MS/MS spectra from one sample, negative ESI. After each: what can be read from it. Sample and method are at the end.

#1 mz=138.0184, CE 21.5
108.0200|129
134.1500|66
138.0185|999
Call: Reads as inorganic or metal-containing ion. This scan alone may not settle the call. Observed at 303 s.

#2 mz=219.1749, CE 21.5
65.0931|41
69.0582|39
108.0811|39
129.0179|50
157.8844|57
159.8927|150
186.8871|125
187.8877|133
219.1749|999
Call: Tentative composition C15H23O-. This scan alone may not settle the call. The spectrum may be mixed. Observed at 304 s.

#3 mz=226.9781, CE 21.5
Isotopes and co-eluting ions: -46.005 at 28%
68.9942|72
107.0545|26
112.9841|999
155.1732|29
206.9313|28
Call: Reads as inorganic or metal-containing ion. Observed at 304 s.

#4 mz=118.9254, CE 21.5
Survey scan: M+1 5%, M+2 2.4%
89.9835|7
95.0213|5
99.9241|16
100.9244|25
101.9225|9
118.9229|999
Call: Reads as inorganic or metal-containing ion. Observed at 305 s.

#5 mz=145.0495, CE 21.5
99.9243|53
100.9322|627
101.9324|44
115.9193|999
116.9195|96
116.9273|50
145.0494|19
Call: Reads as inorganic or metal-containing ion. The spectrum may be mixed. Observed at 305 s.

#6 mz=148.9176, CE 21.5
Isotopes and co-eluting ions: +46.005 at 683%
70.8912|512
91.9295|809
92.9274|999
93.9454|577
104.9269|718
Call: Reads as inorganic or metal-containing ion. Observed at 305 s.

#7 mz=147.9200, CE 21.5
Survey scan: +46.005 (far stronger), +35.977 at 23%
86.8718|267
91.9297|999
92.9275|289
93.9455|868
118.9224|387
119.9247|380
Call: Reads as inorganic or metal-containing ion. Observed at 305 s.

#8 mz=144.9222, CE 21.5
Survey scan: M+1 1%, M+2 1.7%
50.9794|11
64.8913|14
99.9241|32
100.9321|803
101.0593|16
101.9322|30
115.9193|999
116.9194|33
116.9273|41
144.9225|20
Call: Reads as inorganic or metal-containing ion. Observed at 305 s.

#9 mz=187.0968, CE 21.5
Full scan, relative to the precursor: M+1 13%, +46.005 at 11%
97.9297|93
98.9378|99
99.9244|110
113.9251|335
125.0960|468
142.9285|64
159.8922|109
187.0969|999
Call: Reads as inorganic or metal-containing ion. This scan alone may not settle the call. Observed at 305 s.

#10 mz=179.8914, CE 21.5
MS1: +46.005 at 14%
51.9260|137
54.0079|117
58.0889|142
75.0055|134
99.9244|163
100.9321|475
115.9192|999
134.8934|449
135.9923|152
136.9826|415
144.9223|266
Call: Reads as inorganic or metal-containing ion. Observed at 306 s.

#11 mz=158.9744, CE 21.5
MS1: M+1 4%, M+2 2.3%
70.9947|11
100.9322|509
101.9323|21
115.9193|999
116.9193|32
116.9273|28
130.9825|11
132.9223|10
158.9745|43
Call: Reads as inorganic or metal-containing ion. Observed at 307 s.

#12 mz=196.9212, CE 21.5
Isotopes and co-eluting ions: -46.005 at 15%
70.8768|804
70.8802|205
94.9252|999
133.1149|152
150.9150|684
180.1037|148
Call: Reads as inorganic or metal-containing ion. Observed at 307 s.

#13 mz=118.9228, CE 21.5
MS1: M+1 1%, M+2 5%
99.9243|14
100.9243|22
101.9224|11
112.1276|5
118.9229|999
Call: Reads as inorganic or metal-containing ion. Observed at 308 s.

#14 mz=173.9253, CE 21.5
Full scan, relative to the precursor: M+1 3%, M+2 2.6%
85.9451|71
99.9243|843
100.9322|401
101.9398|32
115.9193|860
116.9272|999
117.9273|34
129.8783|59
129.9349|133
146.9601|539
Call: Reads as inorganic or metal-containing ion. Observed at 308 s.

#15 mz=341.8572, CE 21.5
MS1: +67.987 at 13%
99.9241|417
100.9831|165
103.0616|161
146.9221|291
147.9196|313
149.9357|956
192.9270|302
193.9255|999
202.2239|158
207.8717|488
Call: Reads as inorganic or metal-containing ion. Observed at 309 s.

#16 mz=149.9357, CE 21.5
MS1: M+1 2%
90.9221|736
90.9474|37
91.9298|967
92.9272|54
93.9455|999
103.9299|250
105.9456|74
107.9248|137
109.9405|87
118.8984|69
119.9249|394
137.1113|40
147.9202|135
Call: Reads as inorganic or metal-containing ion. Observed at 310 s.

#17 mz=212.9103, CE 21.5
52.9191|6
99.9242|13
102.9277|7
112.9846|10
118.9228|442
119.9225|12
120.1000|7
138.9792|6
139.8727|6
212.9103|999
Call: Reads as inorganic or metal-containing ion. Observed at 310 s.

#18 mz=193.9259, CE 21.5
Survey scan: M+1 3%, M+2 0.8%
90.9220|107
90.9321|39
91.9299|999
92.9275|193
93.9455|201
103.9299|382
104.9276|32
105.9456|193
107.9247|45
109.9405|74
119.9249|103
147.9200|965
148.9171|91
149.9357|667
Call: Reads as inorganic or metal-containing ion. Observed at 310 s.

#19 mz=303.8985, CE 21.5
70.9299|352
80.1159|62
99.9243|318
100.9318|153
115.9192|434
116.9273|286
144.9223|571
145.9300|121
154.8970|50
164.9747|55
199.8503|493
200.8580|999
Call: Reads as inorganic or metal-containing ion. Observed at 311 s.

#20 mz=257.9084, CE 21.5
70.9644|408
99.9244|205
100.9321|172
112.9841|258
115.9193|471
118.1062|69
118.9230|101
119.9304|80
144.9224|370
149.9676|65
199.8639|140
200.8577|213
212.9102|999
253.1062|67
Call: Reads as inorganic or metal-containing ion. Observed at 312 s.

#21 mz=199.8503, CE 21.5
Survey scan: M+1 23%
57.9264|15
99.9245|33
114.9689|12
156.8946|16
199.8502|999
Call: Reads as inorganic or metal-containing ion. Observed at 313 s.

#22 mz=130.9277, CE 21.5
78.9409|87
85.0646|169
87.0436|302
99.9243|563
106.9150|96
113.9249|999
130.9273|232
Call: Reads as inorganic or metal-containing ion. Observed at 313 s.

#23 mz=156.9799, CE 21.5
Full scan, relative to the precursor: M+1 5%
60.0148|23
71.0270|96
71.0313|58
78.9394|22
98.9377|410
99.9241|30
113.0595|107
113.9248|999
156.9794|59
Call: Reads as inorganic or metal-containing ion. Observed at 314 s.

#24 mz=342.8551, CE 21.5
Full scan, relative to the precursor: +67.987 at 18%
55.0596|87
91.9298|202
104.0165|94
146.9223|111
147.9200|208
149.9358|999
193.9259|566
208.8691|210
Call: Reads as inorganic or metal-containing ion. Observed at 314 s.

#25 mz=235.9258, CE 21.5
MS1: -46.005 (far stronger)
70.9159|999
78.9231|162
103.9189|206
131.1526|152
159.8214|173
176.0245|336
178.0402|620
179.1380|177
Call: Reads as inorganic or metal-containing ion. This scan alone may not settle the call. Observed at 314 s.

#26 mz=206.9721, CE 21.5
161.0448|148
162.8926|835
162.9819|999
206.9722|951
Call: Reads as inorganic or metal-containing ion. This scan alone may not settle the call. Observed at 316 s.

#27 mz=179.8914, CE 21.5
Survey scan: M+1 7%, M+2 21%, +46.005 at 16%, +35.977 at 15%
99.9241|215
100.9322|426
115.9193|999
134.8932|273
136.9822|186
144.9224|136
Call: Reads as inorganic or metal-containing ion. Observed at 316 s.

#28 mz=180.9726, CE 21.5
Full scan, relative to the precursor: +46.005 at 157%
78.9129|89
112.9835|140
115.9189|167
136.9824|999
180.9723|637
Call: Reads as inorganic or metal-containing ion. This scan alone may not settle the call. Observed at 316 s.

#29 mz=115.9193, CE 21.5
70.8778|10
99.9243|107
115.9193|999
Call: Reads as inorganic or metal-containing ion. This scan alone may not settle the call. Observed at 317 s.

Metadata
Sample origin: Solanum lycopersicum
Acquired on: Thermo Q Exactive Plus Orbitrap
Sample metadata: extract: isopropanol/chloroform/methanol lipid extraction; method: C30 reversed phase, negative mode; treatment: hypoxia (48 h waterlogging); strain: Moneymaker; material: roots
Title: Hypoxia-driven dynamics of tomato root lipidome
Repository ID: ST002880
